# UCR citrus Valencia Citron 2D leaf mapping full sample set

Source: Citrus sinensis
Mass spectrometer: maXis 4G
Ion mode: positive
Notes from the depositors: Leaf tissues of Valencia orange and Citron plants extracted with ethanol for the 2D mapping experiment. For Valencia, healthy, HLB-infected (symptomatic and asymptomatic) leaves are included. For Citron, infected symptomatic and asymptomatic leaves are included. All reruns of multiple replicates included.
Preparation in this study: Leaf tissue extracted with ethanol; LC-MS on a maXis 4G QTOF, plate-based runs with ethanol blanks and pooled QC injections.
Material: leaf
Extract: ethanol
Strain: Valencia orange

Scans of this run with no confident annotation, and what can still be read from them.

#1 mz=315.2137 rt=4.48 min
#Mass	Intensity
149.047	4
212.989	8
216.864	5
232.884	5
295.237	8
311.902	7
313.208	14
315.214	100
Composition C15H32NaO5+; not identified further. This ion alone may not settle the call.

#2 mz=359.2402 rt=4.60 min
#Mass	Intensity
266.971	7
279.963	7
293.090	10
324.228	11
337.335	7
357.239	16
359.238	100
Ion formula probably C17H36NaO6+. This ion alone may not settle the call.

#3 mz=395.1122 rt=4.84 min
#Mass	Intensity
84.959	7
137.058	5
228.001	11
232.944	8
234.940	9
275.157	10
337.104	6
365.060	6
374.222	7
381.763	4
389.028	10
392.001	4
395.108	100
Ion formula probably C20H20NaO7+. This scan alone may not settle the call.

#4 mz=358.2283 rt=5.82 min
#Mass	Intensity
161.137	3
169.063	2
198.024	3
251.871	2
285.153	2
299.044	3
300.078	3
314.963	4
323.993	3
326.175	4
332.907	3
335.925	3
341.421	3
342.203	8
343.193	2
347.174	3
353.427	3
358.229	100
Ion formula probably C24H28N3+. This scan alone may not settle the call.

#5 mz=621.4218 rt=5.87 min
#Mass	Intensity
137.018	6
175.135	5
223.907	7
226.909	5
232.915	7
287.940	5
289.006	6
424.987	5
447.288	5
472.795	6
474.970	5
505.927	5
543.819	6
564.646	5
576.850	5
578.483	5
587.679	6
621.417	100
Ion formula probably C30H62NaO11+. This ion alone may not settle the call.

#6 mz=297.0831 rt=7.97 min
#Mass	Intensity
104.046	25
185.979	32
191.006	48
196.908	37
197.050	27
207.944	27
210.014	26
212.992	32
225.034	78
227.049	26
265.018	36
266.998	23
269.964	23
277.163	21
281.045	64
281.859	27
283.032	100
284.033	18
Ion formula probably C21H14P+. May be an in-source fragment. Much of the strong signal is not assigned to this ion.

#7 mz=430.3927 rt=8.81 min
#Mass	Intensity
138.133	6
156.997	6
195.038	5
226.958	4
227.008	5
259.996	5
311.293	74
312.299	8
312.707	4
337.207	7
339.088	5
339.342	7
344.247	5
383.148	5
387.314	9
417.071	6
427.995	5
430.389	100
Ion formula probably C25H52NO4+. This scan alone may not settle the call. Confidence 0.75.
Annotated peaks: 311.293 C20H39O2+; 430.389 C25H52NO4+ precursor

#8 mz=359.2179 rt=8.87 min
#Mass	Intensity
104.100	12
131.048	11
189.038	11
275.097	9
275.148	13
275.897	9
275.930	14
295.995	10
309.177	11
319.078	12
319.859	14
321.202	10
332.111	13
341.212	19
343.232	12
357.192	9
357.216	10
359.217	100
Ion formula probably C20H32NaO4+. This scan alone may not settle the call.

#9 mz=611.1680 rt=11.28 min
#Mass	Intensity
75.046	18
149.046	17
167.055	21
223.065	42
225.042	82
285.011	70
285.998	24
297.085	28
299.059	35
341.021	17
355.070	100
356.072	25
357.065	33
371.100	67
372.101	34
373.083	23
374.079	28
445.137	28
Ion formula probably C21H28N10O10P+. The call may need more than this one scan. Confidence 0.53.

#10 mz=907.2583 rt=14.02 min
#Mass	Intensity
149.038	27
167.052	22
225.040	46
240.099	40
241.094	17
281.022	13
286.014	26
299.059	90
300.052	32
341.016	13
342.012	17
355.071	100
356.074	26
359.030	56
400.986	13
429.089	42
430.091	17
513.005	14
Likely siloxane background ion. This scan alone may not settle the call. Confidence 0.93.

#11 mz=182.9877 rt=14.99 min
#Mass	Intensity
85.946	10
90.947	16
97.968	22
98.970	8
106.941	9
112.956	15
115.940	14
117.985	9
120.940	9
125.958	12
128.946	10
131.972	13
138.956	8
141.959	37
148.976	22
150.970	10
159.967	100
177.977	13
Likely inorganic or metal-containing ion. This scan alone may not settle the call. Confidence 0.77.
